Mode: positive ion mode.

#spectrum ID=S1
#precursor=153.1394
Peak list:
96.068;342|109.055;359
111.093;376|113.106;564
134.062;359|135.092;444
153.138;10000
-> Ion formula C9H17N2+; adduct and structure open. A better scan would help confirm this. RT 14.4 min.

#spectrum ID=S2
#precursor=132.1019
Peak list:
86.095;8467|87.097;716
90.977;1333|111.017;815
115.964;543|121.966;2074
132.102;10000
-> Ion C6H14NO2+, likely [M+H]+ of C6H13NO2; structure open. A better scan would help confirm this. RT 14.3 min.
Assigned peaks: m/z 86.095 C5H12N+ | m/z 132.102 C6H14NO2+ (precursor)
Structure candidates for C6H13NO2 [M+H]+, most likely first: Isoleucine, CCC(C)C(N)C(=O)O 0.27 | Leucine, CC(C)CC(N)C(=O)O 0.04 | none of these 0.69

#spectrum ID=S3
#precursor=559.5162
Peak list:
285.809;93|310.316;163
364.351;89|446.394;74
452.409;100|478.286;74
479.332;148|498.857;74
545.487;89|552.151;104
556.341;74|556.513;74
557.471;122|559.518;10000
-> Ion formula C34H68N2NaO2+; adduct and structure open. Another ion of the same compound would help confirm this. RT 14.4 min.

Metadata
Sample origin: Mus musculus
Acquired on: maXis
Preparation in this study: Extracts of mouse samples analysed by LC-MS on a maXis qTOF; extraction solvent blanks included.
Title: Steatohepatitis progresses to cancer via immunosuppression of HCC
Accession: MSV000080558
